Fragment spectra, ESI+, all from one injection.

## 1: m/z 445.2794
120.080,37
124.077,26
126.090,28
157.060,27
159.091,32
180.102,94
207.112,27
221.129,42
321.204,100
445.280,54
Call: Fragments with one fitting formula: 159.091 C10H11N2+, 157.060 C6H9N2O3+, 120.080 C8H10N+. Possible markers: 159.091 (tryptophan immonium), 120.080 (phenylalanine immonium). RT = 255 s

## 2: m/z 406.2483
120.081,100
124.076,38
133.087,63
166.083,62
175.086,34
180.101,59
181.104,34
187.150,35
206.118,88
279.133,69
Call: Fragments with one fitting formula: 120.081 C8H10N+. Possible markers: 120.081 (phenylalanine immonium). RT = 277 s

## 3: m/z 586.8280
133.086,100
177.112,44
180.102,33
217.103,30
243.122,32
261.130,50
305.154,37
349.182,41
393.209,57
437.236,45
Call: Fragments with one fitting formula: 133.086 C6H13O3+. Possible markers: 133.086 (polyethylene glycol unit). RT = 283 s

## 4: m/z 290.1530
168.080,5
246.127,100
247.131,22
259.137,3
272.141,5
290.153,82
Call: Formula candidates: C20H20NO+ (score 0.84, explains 46%); C12H24N3O3S+ (score 0.14, explains 61%). If right, neutral C20H19NO, [M+H]+. Assuming C20H20NO+: peaks explained: 272.141 C20H18N+, 246.127 C18H16N+, 168.080 C12H10N+. RT = 305 s

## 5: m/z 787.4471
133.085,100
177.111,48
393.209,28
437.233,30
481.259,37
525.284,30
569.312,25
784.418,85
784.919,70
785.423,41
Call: No annotation. RT = 310 s

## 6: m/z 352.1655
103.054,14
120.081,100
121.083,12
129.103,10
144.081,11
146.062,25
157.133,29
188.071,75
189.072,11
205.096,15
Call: Tentatively H-phe-trp-oh, NC(Cc1ccccc1)C(=O)NC(Cc1c[nH]c2ccccc12)C(=O)O or a related isomer (C20H21N3O3, [M+H]+). Likely class: Carboxylic acids and derivatives. Confidence 0.56. RT = 243 s.
Candidates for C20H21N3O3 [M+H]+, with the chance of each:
- H-phe-trp-oh, NC(Cc1ccccc1)C(=O)NC(Cc1c[nH]c2ccccc12)C(=O)O (38%)
- other (62%)
Peaks:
- 103.054 C8H7+
- 120.081 C8H10N+
- 129.103 C6H13N2O+
- 144.081 C10H10N+
- 188.071 C11H10NO2+ (C9H12N2O lost)
- 205.096 C11H13N2O2+ (C9H9NO lost)

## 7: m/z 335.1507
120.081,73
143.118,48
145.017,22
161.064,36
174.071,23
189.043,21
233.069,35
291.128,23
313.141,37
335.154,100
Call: Fragments with one fitting formula: 143.118 C7H15N2O+, 120.081 C8H10N+. Possible markers: 120.081 (phenylalanine immonium). RT = 242 s

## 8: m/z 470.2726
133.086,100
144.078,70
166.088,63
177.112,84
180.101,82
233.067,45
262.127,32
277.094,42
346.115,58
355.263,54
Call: Fragments with one fitting formula: 133.086 C6H13O3+. Possible markers: 133.086 (polyethylene glycol unit). RT = 284 s

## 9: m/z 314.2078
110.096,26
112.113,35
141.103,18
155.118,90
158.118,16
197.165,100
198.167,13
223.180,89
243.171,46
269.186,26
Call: Ion C15H28N3O4+, likely [M+H]+ of C15H27N3O4; structure open. Likely class: Carboxylic acids and derivatives. Confidence 0.78. RT = 280 s.
Peaks:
- 110.096 C7H12N+
- 112.113 C7H14N+
- 141.103 C7H13N2O+ (C8H15NO3 lost)
- 155.118 C8H15N2O+ (C7H13NO3 lost)
- 158.118 C8H16NO2+ (C7H12N2O2 lost)
- 197.165 C11H21N2O+ (C4H7NO3 lost)
- 223.180 C13H23N2O+ (C2H5NO3 lost)
- 243.171 C12H23N2O3+ (C3H5NO lost)
- 269.186 C14H25N2O3+ (CH3NO lost)

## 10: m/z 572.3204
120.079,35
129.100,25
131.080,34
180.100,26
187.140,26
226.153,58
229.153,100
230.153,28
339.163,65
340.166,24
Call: Unassigned. RT = 268 s

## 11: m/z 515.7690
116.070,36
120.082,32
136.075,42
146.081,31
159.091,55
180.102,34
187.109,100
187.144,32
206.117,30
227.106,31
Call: Fragments with one fitting formula: 159.091 C10H11N2+, 146.081 C6H12NO3+, 116.070 C5H10NO2+. Possible markers: 159.091 (tryptophan immonium). RT = 238 s

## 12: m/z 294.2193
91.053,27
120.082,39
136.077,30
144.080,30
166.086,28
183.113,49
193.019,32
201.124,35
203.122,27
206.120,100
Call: Fragments with one fitting formula: 144.080 C10H10N+. RT = 221 s

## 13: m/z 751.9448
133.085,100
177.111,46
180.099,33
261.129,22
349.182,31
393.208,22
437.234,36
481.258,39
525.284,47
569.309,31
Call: No annotation. RT = 310 s

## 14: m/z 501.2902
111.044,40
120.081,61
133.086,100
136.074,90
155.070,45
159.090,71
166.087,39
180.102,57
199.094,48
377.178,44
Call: Fragments with one fitting formula: 155.070 C8H11O3+, 133.086 C6H13O3+, 120.081 C8H10N+. Possible markers: 133.086 (polyethylene glycol unit), 120.081 (phenylalanine immonium). RT = 272 s

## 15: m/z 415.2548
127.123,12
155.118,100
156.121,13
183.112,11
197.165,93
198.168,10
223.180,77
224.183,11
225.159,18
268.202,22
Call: Fragments with one fitting formula: 155.118 C8H15N2O+, 127.123 C7H15N2+. RT = 248 s

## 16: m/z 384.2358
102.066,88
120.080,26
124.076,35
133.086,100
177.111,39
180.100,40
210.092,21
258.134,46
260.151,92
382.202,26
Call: Fragments with one fitting formula: 124.076 C7H10NO+, 120.080 C8H10N+. Possible markers: 120.080 (phenylalanine immonium). RT = 270 s

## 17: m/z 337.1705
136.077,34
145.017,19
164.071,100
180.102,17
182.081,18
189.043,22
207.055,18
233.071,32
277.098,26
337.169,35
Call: Unassigned. RT = 252 s

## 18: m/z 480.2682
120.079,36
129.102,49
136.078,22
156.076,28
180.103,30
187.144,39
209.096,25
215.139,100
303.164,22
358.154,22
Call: No confident match or formula. RT = 255 s

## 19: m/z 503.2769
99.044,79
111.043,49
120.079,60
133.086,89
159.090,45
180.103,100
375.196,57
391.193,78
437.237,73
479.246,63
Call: Fragments with one fitting formula: 133.086 C6H13O3+. Possible markers: 133.086 (polyethylene glycol unit). RT = 288 s

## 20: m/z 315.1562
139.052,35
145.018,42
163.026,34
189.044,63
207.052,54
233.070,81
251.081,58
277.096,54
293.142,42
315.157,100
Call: Unknown. RT = 244 s

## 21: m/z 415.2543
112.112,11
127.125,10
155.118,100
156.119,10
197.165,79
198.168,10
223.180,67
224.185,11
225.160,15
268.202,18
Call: Fragments with one fitting formula: 112.112 C7H14N+. RT = 295 s

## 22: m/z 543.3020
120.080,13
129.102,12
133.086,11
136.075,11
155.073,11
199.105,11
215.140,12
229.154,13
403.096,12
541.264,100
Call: Fragments with one fitting formula: 133.086 C6H13O3+, 129.102 C6H13N2O+, 120.080 C8H10N+. RT = 226 s

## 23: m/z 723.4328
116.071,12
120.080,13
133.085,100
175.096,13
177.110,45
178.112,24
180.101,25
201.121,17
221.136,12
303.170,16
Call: Fragments with one fitting formula: 120.080 C8H10N+, 116.071 C5H10NO2+. RT = 266 s

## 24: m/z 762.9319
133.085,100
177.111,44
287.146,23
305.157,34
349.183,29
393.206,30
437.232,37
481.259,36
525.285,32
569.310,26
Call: Unknown. RT = 308 s

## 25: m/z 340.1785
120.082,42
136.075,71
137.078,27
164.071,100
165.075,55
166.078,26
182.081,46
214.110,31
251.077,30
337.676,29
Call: Unknown. RT = 253 s

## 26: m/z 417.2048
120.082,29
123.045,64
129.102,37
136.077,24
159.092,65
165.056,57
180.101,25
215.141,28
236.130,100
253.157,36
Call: Ion formula probably C22H29N2O6+. This scan alone may not settle the call. Confidence 0.59. RT = 219 s.
Candidates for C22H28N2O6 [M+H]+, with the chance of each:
- O=C(CCc1ccc(O)c(O)c1)NCCCCNC(=O)CCc1ccc(O)c(O)c1 (in silico) (12%)
- other (88%)
Peaks:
- 129.102 C6H13N2O+
- 159.092 C10H11N2+
- 180.101 C10H14NO2+
- 236.130 C16H16N2+•
- 253.157 C18H21O+ (C4H8N2O5 lost)

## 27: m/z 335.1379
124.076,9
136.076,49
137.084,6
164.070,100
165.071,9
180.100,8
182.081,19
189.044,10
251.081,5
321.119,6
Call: Fragments with one fitting formula: 136.076 C8H10NO+, 124.076 C7H10NO+. Possible markers: 136.076 (tyrosine immonium). RT = 254 s

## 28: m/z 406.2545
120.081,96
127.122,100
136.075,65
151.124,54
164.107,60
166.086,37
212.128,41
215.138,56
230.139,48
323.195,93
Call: Fragments with one fitting formula: 164.107 C10H14NO+, 151.124 C9H15N2+, 127.122 C7H15N2+, 120.081 C8H10N+. Possible markers: 120.081 (phenylalanine immonium). Formula candidates: C18H36N3O7+ (score 0.20, explains 89%). RT = 239 s

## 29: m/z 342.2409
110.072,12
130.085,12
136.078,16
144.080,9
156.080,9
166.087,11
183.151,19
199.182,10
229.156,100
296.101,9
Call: Ion formula probably C17H32N3O4+. This scan alone may not settle the call. Confidence 0.72. RT = 218 s.
Candidates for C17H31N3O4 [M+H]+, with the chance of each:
- diprotin A, CCC(C)C(N)C(=O)N1CCCC1C(=O)NC(C(=O)O)C(C)CC (28%)
- other (72%)
Peaks:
- 144.080 C10H10N+ (C7H22N2O4 lost)
- 156.080 C11H10N+ (C6H22N2O4 lost)
- 166.087 C9H12NO2+ (C8H20N2O2 lost)
- 229.156 C14H19N3+•

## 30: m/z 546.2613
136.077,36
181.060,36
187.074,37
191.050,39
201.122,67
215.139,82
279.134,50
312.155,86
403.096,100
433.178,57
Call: No confident match or formula. RT = 224 s

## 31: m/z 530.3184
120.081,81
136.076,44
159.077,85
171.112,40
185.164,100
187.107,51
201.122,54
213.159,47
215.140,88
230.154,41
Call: Fragments with one fitting formula: 136.076 C8H10NO+, 120.081 C8H10N+. Possible markers: 136.076 (tyrosine immonium), 120.081 (phenylalanine immonium). RT = 231 s

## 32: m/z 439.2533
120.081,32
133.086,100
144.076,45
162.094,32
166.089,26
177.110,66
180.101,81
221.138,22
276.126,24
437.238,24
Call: Fragments with one fitting formula: 144.076 C5H10N3O2+, 120.081 C8H10N+. Possible markers: 120.081 (phenylalanine immonium). RT = 281 s

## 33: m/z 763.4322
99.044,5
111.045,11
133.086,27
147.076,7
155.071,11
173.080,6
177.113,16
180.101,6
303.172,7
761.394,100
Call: Fragments with one fitting formula: 155.071 C8H11O3+, 147.076 C5H11N2O3+, 133.086 C6H13O3+, 111.045 C6H7O2+. Possible markers: 133.086 (polyethylene glycol unit). RT = 263 s

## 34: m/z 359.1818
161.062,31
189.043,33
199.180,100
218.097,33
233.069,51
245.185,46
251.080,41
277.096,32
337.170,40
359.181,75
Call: No confident match or formula. RT = 260 s

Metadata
The study covers: Homo sapiens, Rattus norvegicus
Instrument: maXis
Preparation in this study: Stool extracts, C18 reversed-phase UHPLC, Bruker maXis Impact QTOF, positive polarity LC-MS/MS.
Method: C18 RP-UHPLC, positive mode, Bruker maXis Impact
Material: stool
Project: Global Stool Dataset - C18-LC-MS/MS Positive polarity
Accession: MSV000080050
